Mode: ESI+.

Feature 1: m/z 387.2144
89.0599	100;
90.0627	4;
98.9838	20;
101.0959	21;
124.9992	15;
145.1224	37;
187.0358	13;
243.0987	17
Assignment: Likely bis[2-(2-butoxyethoxy)ethyl] hydrogen phosphate, CCCCOCCOCCOP(=O)(O)OCCOCCOCCCC (C16H35O8P, [M+H]+). Likely class: Organic phosphoric acids and derivatives. Eluted at 4.4 min.
Fragment ions: 243.0987 C8H20O6P+ (*OP(=O)(O)OCCOCCOCCCC); 187.0358 C4H12O6P+; 145.1224 C8H17O2+ (*CCOCCOCCCC); 124.9992 C2H6O4P+; 101.0959 C6H13O+ (*CCOCCCC); 98.9838 H4O4P+; 89.0599 C4H9O2+
Ranked candidates for C16H35O8P [M+H]+: bis[2-(2-butoxyethoxy)ethyl] hydrogen phosphate, CCCCOCCOCCOP(=O)(O)OCCOCCOCCCC, p=0.70; other, p=0.30

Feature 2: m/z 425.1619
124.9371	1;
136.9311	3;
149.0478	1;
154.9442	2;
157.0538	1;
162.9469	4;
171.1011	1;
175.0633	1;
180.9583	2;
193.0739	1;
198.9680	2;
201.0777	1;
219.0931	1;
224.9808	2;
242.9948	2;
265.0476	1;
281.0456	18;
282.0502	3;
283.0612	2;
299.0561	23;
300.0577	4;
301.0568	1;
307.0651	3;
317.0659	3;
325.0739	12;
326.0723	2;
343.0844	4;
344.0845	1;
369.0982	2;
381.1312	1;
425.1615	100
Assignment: Reads as metal adduct ion. Eluted at 4.5 min.

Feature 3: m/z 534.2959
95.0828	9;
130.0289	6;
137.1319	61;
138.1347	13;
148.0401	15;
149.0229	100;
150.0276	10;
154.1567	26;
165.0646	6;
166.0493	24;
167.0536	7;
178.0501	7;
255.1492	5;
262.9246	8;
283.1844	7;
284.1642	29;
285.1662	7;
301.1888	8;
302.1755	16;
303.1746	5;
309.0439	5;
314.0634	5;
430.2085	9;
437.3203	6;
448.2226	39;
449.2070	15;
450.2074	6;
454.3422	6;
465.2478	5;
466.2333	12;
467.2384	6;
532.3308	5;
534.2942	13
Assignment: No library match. Formula: undetermined. Losses from the precursor: C5H8 to 466.2333. Low-mass fragments fit 137.1319 C10H17+. Eluted at 6.2 min.

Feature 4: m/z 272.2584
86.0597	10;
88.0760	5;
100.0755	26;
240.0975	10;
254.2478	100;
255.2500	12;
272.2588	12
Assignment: C16H34NO2+; most likely C16H33NO2 as [M+H]+. No structure assigned. Eluted at 5.4 min.
Fragment ions: 272.2588 precursor; 254.2478 C16H32NO+ (loss of H2O); 100.0755 C5H10NO+ (loss of C11H24O); 88.0760 C4H10NO+ (loss of C12H24O); 86.0597 C4H8NO+ (loss of C12H26O)
Ranked candidates for C16H33NO2 [M+H]+: CCCCCCCCCCCCN1CCOC(O)C1 (in silico), p=0.11; other, p=0.89

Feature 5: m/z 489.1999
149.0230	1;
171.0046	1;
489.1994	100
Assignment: Ion formula probably C26H30N2NaO6+. Eluted at 5.0 min.
Fragment ions: 489.1994 precursor; 149.0230 C8H5O3+

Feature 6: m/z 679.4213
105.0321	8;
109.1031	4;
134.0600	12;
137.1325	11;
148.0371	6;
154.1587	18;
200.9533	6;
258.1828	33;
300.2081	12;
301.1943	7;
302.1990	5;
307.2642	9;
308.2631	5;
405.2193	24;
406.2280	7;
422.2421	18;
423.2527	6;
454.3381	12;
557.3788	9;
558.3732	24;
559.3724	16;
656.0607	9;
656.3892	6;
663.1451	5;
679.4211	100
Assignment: C42H55N4O4+; most likely C42H54N4O4 as [M+H]+. No structure assigned. Eluted at 6.4 min.
Fragment ions: 679.4211 precursor; 558.3732 C40H48NO+ (loss of C2H7N3O3); 422.2421 C25H32N3O3+; 406.2280 C28H28N3+; 302.1990 C18H26N2O2+•; 301.1943 C23H25+; 300.2081 C20H28O2+•; 154.1587 C10H20N+; 148.0371 C6H4N4O+•; 137.1325 C10H17+; 134.0600 C8H8NO+; 105.0321 C5H3N3+•

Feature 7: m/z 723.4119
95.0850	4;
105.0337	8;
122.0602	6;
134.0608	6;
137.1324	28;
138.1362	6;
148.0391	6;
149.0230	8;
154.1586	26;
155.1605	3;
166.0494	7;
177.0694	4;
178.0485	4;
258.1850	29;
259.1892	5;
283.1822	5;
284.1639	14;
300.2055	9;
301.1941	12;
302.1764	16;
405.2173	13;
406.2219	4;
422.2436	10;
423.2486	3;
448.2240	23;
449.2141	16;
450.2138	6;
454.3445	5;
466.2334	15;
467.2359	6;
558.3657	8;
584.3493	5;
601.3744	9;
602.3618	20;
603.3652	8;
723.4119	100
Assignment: C43H55N4O6+; most likely C43H54N4O6 as [M+H]+. No structure assigned. Eluted at 6.0 min.
Fragment ions: 723.4119 precursor; 602.3618 C41H48NO3+ (loss of C2H7N3O3); 601.3744 C36H49N4O4+ (loss of C7H6O2); 466.2334 C26H32N3O5+; 454.3445 C33H44N+; 450.2138 C26H30N2O5+•; 422.2436 C25H32N3O3+; 405.2173 C25H29N2O3+; 302.1764 C21H22N2+•; 301.1941 C23H25+; 300.2055 C18H26N3O+; 284.1639 C18H22NO2+; 258.1850 C17H24NO+; 178.0485 C7H6N4O2+•; 177.0694 C14H9+; 166.0494 C8H8NO3+; 154.1586 C10H20N+; 149.0230 C8H5O3+; 148.0391 C8H6NO2+; 137.1324 C10H17+; 134.0608 C8H8NO+; 122.0602 C7H8NO+; 105.0337 C7H5O+; 95.0850 C7H11+

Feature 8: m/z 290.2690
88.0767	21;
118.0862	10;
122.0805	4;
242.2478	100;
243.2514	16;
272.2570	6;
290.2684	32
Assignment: C16H36NO3+; most likely C16H35NO3 as [M+H]+. No structure assigned. Likely class: Organonitrogen compounds. Eluted at 5.3 min.
Fragment ions: 290.2684 precursor; 272.2570 C16H34NO2+ (loss of H2O); 242.2478 C15H32NO+ (loss of CH4O2); 122.0805 C4H12NO3+ (loss of C12H24); 118.0862 C5H12NO2+ (loss of C11H24O)
Ranked candidates for C16H35NO3 [M+H]+: N,N-bis(2-hydroxyethyl)dodecan-1-amine oxide, CCCCCCCCCCCC[N+]([O-])(CCO)CCO, p=0.46; other, p=0.54

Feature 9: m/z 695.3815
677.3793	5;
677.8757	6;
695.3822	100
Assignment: Ion formula probably C31H60NaO15+. Another ion of the same compound would help confirm this. Eluted at 4.6 min.

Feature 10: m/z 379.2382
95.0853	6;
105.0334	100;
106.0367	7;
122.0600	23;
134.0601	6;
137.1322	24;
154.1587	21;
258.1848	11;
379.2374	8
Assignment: Tentatively N-[(5-benzamido-1,3,3-trimethylcyclohexyl)methyl]benzamide, CC1(C)CC(NC(=O)c2ccccc2)CC(C)(CNC(=O)c2ccccc2)C1 (C24H30N2O2, [M+H]+). Likely class: Benzene and substituted derivatives. Eluted at 5.7 min.
Fragment ions: 379.2374 precursor; 258.1848 C17H24NO+ (loss of C7H7NO); 154.1587 C10H20N+; 137.1322 C10H17+; 134.0601 C8H8NO+; 122.0600 C7H8NO+; 105.0334 C7H5O+; 95.0853 C7H11+
Ranked candidates for C24H30N2O2 [M+H]+: N-[(5-benzamido-1,3,3-trimethylcyclohexyl)methyl]benzamide, CC1(C)CC(NC(=O)c2ccccc2)CC(C)(CNC(=O)c2ccccc2)C1, p=0.65; N-[4-(2-benzamidopropan-2-yl)-1-methylcyclohexyl]benzamide, CC1(NC(=O)c2ccccc2)CCC(C(C)(C)NC(=O)c2ccccc2)CC1, p=0.04; other, p=0.31

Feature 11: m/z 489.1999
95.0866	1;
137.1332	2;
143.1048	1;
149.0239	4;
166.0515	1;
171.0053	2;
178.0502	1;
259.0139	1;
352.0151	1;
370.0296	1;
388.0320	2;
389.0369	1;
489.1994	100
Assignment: C26H30N2NaO6+; most likely C26H30N2O6 as [M+Na]+. No structure assigned. Another ion of the same compound would help confirm this. Eluted at 4.8 min.
Fragment ions: 489.1994 precursor; 178.0502 C9H8NO3+; 166.0515 C11H6N2+•; 149.0239 C8H5O3+; 137.1332 C10H17+

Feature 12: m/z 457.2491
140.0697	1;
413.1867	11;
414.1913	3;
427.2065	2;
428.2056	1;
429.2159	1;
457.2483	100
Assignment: Composition C29H33N2O3+; not identified further. Likely class: Benzopyrans. Eluted at 6.1 min.
Fragment ions: 457.2483 precursor; 429.2159 C27H29N2O3+ (loss of C2H4); 413.1867 C26H25N2O3+ (loss of C3H8); 140.0697 C7H10NO2+
Ranked candidates: CCN(CC)c1ccc2c(-c3ccccc3C(=O)OC)c3ccc(=[N+](CC)CC)cc-3oc2c1 as [M]+, p=0.26; CCN(CC)c1ccc2c(c1)Oc1cc(N(CC)CC)ccc1C21OC(=O)c2cc(C)ccc21 as [M+H]+, p=0.04; other, p=0.70

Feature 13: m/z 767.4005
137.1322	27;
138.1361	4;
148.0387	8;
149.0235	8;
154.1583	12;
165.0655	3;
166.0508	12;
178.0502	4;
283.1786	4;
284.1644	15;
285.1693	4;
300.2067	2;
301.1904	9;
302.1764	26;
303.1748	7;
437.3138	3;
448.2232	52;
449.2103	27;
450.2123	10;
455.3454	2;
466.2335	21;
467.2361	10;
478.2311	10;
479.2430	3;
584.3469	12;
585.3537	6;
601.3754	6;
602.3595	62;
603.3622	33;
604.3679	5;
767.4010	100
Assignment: C44H55N4O8+; most likely C44H54N4O8 as [M+H]+. No structure assigned. Eluted at 5.6 min.
Fragment ions: 767.4010 precursor; 585.3537 C33H49N2O7+ (loss of C11H6N2O); 584.3469 C36H46N3O4+ (loss of C8H9NO4); 478.2311 C24H34N2O8+•; 466.2335 C26H32N3O5+; 449.2103 C31H29O3+; 448.2232 C26H30N3O4+; 303.1748 C22H23O+; 302.1764 C21H22N2+•; 301.1904 C18H25N2O2+; 300.2067 C18H26N3O+; 284.1644 C18H22NO2+; 178.0502 C9H8NO3+; 165.0655 C8H9N2O2+; 154.1583 C10H20N+; 149.0235 C8H5O3+; 148.0387 C8H6NO2+; 137.1322 C10H17+

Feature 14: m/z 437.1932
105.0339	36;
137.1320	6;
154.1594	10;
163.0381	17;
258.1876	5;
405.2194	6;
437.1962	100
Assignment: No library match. Formula: undetermined. Low-mass fragments fit 154.1594 C10H20N+, 137.1320 C10H17+. Eluted at 5.8 min.

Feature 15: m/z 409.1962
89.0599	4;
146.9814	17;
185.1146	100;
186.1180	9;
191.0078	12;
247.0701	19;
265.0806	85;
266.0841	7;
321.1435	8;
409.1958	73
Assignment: Tentatively bis[2-(2-butoxyethoxy)ethyl] hydrogen phosphate, CCCCOCCOCCOP(=O)(O)OCCOCCOCCCC (C16H35O8P, [M+Na]+). Eluted at 4.5 min.
Fragment ions: 409.1958 precursor; 321.1435 C12H27NaO6P+ (loss of C4H8O2); 265.0806 C8H19NaO6P+ (loss of C8H16O2); 247.0701 C8H17NaO5P+ (loss of C8H18O3); 191.0078 C4H9NaO5P+; 185.1146 C8H18NaO3+; 146.9814 C2H5NaO4P+; 89.0599 C4H9O2+
Ranked candidates for C16H35O8P [M+Na]+: bis[2-(2-butoxyethoxy)ethyl] hydrogen phosphate, CCCCOCCOCCOP(=O)(O)OCCOCCOCCCC, p=0.69; other, p=0.31

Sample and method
Source given for the study: Marine Sediment
MS platform: impact
Study design: Marine reef sediment samples were extracted with methanol and profiled by untargeted LC-MS/MS for a molecular networking survey. No experimental treatment groups are defined; samples are environmental sediments with solvent blanks and standard mixes.
Extract: 50% methanol
Method: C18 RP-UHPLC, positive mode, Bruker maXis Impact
Material: marine reef sediment
Study: SEED Sediment Samples Dec 2018
